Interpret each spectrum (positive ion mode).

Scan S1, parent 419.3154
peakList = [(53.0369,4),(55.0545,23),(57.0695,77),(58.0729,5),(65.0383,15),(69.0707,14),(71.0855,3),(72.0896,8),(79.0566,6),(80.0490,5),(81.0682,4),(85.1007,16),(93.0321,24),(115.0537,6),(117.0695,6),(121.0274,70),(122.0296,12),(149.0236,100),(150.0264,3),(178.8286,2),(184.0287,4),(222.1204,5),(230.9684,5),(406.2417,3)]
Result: Tentatively Diisononyl phthalate, CC(C)CCCCCCOC(=O)c1ccccc1C(=O)OCCCCCCC(C)C or a related isomer (C26H42O4, [M+H]+). Likely class: Benzene and substituted derivatives. Retention 547 s.
Ranked candidates for C26H42O4 [M+H]+: Diisononyl phthalate, CC(C)CCCCCCOC(=O)c1ccccc1C(=O)OCCCCCCC(C)C (58%); CC(C)CCCCCCCOC(=O)c1ccccc1C(=O)OCCCCCC(C)C (6%); Dinonyl phthalate, CCCCCCCCCOC(=O)c1ccccc1C(=O)OCCCCCCCCC (5%); Bis(3,5,5-trimethylhexyl) phthalate, CC(CCOC(=O)c1ccccc1C(=O)OCCC(C)CC(C)(C)C)CC(C)(C)C (5%); CC(C)CCCCCCCCOC(=O)c1ccccc1C(=O)OCCCCC(C)C (4%); not listed (22%)
Assigned peaks: 149.0236 C8H5O3+; 121.0274 C7H5O2+; 117.0695 C9H9+; 115.0537 C9H7+; 85.1007 C6H13+; 69.0707 C5H9+; 65.0383 C5H5+; 57.0695 C4H9+; 55.0545 C4H7+

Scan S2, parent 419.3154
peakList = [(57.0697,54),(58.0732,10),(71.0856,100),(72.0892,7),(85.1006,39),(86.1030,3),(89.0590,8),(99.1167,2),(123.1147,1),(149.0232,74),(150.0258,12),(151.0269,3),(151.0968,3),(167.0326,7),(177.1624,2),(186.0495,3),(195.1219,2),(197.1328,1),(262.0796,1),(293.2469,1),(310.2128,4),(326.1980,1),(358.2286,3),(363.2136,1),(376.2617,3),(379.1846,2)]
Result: Candidate ion formulas, none certain: C26H43O4+, score 0.77. Under C26H43O4+: fragment formulas: 149.0232 C8H5O3+, 85.1006 C6H13+, 71.0856 C5H11+, 57.0697 C4H9+. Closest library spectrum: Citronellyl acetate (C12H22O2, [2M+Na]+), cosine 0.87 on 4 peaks; too weak to name it. Retention 557 s.

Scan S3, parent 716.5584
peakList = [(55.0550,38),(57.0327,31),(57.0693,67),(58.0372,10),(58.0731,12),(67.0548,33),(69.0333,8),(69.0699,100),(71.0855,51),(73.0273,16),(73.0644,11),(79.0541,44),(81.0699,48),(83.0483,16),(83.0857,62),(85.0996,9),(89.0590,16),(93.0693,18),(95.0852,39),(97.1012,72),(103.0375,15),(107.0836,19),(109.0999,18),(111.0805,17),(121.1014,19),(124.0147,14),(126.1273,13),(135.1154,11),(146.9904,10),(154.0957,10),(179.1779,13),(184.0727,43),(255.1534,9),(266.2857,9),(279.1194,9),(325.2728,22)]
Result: Tentative composition C40H79NO7P+. Retention 547 s.
Assigned peaks: 325.2728 C20H37O3+; 184.0727 C5H15NO4P+; 126.1273 C8H16N+; 124.0147 C6H4O3+•; 121.1014 C9H13+; 111.0805 C7H11O+; 97.1012 C7H13+; 95.0852 C7H11+; 93.0693 C7H9+; 83.0857 C6H11+; 83.0483 C5H7O+; 81.0699 C6H9+; 79.0541 C6H7+; 73.0644 C4H9O+; 71.0855 C5H11+; 69.0699 C5H9+; 69.0333 C4H5O+; 67.0548 C5H7+; 57.0693 C4H9+; 57.0327 C3H5O+; 55.0550 C4H7+

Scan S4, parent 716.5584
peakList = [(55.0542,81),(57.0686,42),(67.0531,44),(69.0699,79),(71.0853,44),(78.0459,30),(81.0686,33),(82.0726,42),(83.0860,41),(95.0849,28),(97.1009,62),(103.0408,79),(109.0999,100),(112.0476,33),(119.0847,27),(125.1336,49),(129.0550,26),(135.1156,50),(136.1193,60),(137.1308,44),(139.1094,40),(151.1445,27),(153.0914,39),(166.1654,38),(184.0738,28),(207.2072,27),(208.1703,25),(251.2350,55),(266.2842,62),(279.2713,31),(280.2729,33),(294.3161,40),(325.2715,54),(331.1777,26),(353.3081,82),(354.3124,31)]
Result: Tentative composition C40H79NO7P+. Retention 559 s.

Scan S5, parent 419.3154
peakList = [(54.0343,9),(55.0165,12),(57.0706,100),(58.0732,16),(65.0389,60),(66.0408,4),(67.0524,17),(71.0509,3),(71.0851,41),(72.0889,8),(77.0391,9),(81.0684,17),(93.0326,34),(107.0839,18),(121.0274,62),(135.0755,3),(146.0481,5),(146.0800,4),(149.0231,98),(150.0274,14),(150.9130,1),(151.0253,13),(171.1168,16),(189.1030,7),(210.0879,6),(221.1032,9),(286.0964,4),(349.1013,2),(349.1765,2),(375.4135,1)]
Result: Tentatively Diisononyl phthalate, CC(C)CCCCCCOC(=O)c1ccccc1C(=O)OCCCCCCC(C)C or a related isomer (C26H42O4, [M+H]+). Likely class: Benzene and substituted derivatives. Retention 552 s.
Ranked candidates for C26H42O4 [M+H]+: Diisononyl phthalate, CC(C)CCCCCCOC(=O)c1ccccc1C(=O)OCCCCCCC(C)C (58%); CC(C)CCCCCCCOC(=O)c1ccccc1C(=O)OCCCCCC(C)C (6%); Dinonyl phthalate, CCCCCCCCCOC(=O)c1ccccc1C(=O)OCCCCCCCCC (5%); Bis(3,5,5-trimethylhexyl) phthalate, CC(CCOC(=O)c1ccccc1C(=O)OCCC(C)CC(C)(C)C)CC(C)(C)C (5%); CC(C)CCCCCCCCOC(=O)c1ccccc1C(=O)OCCCCC(C)C (4%); not listed (22%)
Assigned peaks: 171.1168 C13H15+; 149.0231 C8H5O3+; 121.0274 C7H5O2+; 93.0326 C6H5O+; 77.0391 C6H5+; 71.0851 C5H11+; 65.0389 C5H5+; 57.0706 C4H9+

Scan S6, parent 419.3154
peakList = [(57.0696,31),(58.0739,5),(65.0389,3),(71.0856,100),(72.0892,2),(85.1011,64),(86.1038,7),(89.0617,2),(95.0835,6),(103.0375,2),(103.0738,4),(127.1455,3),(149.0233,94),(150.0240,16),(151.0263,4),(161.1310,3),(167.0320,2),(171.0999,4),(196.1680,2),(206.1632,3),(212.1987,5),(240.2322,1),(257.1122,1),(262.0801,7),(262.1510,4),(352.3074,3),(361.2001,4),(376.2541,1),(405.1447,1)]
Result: Small ions: 85.1011 C6H13+, 71.0856 C5H11+, 57.0696 C4H9+. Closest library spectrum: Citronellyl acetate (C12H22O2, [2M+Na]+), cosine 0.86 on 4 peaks; too weak to name it. Retention 551 s.

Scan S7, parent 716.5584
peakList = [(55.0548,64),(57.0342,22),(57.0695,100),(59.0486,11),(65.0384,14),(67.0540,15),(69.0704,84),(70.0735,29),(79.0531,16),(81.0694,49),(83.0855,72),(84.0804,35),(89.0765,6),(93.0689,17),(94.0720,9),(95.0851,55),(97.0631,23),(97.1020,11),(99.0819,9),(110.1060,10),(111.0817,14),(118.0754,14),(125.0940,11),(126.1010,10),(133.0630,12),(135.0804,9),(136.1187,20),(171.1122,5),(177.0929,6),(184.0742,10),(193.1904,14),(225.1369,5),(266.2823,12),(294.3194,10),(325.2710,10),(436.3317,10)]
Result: Tentative composition C40H79NO7P+. Retention 553 s.
Assigned peaks: 184.0742 C5H15NO4P+; 135.0804 C9H11O+; 97.1020 C7H13+; 95.0851 C7H11+; 93.0689 C7H9+; 83.0855 C6H11+; 81.0694 C6H9+; 69.0704 C5H9+; 67.0540 C5H7+; 65.0384 C5H5+; 59.0486 C3H7O+; 57.0695 C4H9+; 57.0342 C3H5O+; 55.0548 C4H7+

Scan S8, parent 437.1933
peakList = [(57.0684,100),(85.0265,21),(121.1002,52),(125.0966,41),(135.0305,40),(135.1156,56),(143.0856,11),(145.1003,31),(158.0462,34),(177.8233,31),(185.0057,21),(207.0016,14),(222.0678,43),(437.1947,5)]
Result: Tentative composition C24H30NaO6+. This scan alone may not settle the call. Retention 548 s.

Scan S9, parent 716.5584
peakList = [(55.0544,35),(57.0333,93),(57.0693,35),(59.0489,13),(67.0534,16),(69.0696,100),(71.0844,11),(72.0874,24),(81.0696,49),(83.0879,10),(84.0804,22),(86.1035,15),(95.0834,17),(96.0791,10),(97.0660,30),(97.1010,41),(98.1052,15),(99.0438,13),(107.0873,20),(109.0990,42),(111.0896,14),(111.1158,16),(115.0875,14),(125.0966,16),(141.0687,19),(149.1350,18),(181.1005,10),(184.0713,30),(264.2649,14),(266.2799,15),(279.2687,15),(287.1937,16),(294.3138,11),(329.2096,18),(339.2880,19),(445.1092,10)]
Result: Tentative composition C40H79NO7P+. Likely class: Glycerophospholipids. Retention 559 s.
Assigned peaks: 339.2880 C21H39O3+; 294.3138 C20H40N+; 279.2687 C19H35O+; 181.1005 C14H13+; 125.0966 C8H13O+; 111.1158 C8H15+; 99.0438 C5H7O2+; 97.1010 C7H13+; 81.0696 C6H9+; 69.0696 C5H9+; 67.0534 C5H7+; 59.0489 C3H7O+; 57.0693 C4H9+; 57.0333 C3H5O+; 55.0544 C4H7+

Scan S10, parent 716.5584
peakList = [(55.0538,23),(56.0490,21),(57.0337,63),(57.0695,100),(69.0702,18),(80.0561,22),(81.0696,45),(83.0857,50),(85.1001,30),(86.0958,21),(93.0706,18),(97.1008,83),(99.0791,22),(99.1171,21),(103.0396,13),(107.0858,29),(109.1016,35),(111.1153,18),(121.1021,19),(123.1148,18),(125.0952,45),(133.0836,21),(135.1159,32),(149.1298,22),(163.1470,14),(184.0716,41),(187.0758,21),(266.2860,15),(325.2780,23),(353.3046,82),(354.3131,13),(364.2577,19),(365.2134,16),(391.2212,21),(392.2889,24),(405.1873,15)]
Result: Tentative composition C40H79NO7P+. Likely class: Glycerophospholipids. Retention 544 s.
Assigned peaks: 353.3046 C22H41O3+; 325.2780 C23H35N+•; 187.0758 C12H11O2+; 163.1470 C12H19+; 135.1159 C10H15+; 125.0952 C8H13O+; 121.1021 C9H13+; 109.1016 C8H13+; 107.0858 C8H11+; 103.0396 C4H7O3+; 99.1171 C7H15+; 97.1008 C7H13+; 93.0706 C7H9+; 83.0857 C6H11+; 81.0696 C6H9+; 69.0702 C5H9+; 57.0695 C4H9+; 57.0337 C3H5O+; 55.0538 C4H7+

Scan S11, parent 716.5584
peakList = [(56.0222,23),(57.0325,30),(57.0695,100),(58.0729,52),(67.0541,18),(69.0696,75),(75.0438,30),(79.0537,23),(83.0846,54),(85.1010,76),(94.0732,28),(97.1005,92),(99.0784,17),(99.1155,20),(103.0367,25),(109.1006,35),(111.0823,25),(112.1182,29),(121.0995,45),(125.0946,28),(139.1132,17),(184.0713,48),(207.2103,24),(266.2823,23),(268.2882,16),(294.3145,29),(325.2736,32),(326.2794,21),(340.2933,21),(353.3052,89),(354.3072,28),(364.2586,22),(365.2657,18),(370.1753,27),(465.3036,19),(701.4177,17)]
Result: Tentative composition C40H79NO7P+. Likely class: Glycerophospholipids. Retention 560 s.
Assigned peaks: 364.2586 C22H36O4+•; 353.3052 C22H41O3+; 325.2736 C20H37O3+; 294.3145 C20H40N+; 207.2103 C15H27+; 109.1006 C8H13+; 97.1005 C7H13+; 85.1010 C6H13+; 83.0846 C6H11+; 79.0537 C6H7+; 75.0438 C3H7O2+; 69.0696 C5H9+; 67.0541 C5H7+; 57.0695 C4H9+; 57.0325 C3H5O+

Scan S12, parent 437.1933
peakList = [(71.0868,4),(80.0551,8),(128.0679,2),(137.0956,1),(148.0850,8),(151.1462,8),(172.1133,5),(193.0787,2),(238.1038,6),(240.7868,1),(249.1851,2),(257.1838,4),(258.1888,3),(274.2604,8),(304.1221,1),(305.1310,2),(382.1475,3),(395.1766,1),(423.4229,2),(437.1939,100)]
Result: Tentative composition C24H30NaO6+. This scan alone may not settle the call. Retention 548 s.

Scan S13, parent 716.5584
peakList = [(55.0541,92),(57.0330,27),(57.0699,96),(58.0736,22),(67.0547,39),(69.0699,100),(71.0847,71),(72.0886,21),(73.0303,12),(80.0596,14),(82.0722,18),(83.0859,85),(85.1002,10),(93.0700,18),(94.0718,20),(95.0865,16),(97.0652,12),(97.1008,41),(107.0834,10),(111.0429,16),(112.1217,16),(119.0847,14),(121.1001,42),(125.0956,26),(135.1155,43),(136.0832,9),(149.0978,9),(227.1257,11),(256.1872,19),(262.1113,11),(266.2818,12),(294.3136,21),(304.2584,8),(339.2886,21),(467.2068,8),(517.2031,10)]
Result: Tentative composition C40H79NO7P+. Likely class: Glycerophospholipids. Retention 548 s.
Assigned peaks: 339.2886 C21H39O3+; 125.0956 C8H13O+; 121.1001 C9H13+; 119.0847 C9H11+; 97.1008 C7H13+; 97.0652 C6H9O+; 93.0700 C7H9+; 85.1002 C6H13+; 83.0859 C6H11+; 71.0847 C5H11+; 69.0699 C5H9+; 67.0547 C5H7+; 57.0699 C4H9+; 57.0330 C3H5O+; 55.0541 C4H7+

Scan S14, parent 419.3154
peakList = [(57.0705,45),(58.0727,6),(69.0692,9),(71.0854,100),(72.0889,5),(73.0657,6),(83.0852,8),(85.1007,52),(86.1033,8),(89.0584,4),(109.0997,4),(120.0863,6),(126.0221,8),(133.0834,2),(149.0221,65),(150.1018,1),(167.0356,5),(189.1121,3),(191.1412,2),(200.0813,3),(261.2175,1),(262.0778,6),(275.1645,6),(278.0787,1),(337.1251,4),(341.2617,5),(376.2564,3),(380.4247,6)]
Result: Ion C26H43O4+, likely [M+H]+ of C26H42O4; structure open. Likely class: Benzene and substituted derivatives. This scan alone may not settle the call. Retention 545 s.
Ranked candidates for C26H42O4 [M+H]+: Diisononyl phthalate, CC(C)CCCCCCOC(=O)c1ccccc1C(=O)OCCCCCCC(C)C (27%); Octyl decyl phthalate, CCCCCCCCCCOC(=O)c1ccccc1C(=O)OCCCCCCCC (4%); not listed (69%)
Assigned peaks: 275.1645 C17H23O3+; 85.1007 C6H13+; 83.0852 C6H11+; 73.0657 C4H9O+; 71.0854 C5H11+; 69.0692 C5H9+; 57.0705 C4H9+

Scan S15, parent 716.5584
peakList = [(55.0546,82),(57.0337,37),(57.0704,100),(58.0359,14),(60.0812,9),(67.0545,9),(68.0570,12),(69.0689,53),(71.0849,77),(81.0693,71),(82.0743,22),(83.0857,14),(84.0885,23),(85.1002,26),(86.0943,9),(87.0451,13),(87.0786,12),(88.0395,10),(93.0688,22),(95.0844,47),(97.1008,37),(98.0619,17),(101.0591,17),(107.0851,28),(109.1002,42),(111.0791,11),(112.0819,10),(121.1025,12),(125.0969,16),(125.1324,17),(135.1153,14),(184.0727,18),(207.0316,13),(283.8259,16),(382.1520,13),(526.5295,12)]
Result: Tentative composition C40H79NO7P+. Likely class: Glycerophospholipids. Retention 561 s.
Ranked candidates for C40H75O7P [M+NH4]+: CCCCCCCCC=CCCCCCCCC(=O)OCC(COP(C)(=O)O)OC(=O)CCCCCCCC=CCCCCCCCC (18%); not listed (82%)
Assigned peaks: 184.0727 C5H15NO4P+; 125.1324 C9H17+; 125.0969 C8H13O+; 109.1002 C8H13+; 107.0851 C8H11+; 101.0591 C5H9O2+; 97.1008 C7H13+; 88.0395 C3H6NO2+; 85.1002 C6H13+; 83.0857 C6H11+; 81.0693 C6H9+; 71.0849 C5H11+; 69.0689 C5H9+; 67.0545 C5H7+; 60.0812 C3H10N+; 57.0704 C4H9+; 57.0337 C3H5O+; 55.0546 C4H7+

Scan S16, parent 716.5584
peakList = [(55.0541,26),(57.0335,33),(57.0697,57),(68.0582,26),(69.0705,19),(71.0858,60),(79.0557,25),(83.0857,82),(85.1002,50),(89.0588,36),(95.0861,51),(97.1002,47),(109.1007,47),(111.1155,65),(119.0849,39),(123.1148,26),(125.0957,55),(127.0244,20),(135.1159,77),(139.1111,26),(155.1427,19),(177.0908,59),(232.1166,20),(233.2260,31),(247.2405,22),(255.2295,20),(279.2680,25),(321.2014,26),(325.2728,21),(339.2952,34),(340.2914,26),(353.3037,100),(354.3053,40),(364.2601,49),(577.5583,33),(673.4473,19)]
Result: Tentative composition C40H79NO7P+. Likely class: Glycerophospholipids. Retention 553 s.
Assigned peaks: 577.5583 C38H73O3+; 364.2601 C18H39NO4P+; 353.3037 C22H41O3+; 325.2728 C20H37O3+; 279.2680 C19H35O+; 247.2405 C18H31+; 233.2260 C17H29+; 177.0908 C11H13O2+; 155.1427 C10H19O+; 139.1111 C9H15O+; 135.1159 C10H15+; 125.0957 C8H13O+; 119.0849 C9H11+; 109.1007 C8H13+; 97.1002 C7H13+; 95.0861 C7H11+; 85.1002 C6H13+; 83.0857 C6H11+; 71.0858 C5H11+; 69.0705 C5H9+; 57.0697 C4H9+; 57.0335 C3H5O+; 55.0541 C4H7+

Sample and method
Sample origin: Tunicata
Mass spectrometer: 6545 Q-TOF LC/MS
Preparation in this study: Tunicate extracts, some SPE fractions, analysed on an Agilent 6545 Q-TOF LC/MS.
Material: tunicate
Method: Agilent 6545 Q-TOF LC/MS
Title: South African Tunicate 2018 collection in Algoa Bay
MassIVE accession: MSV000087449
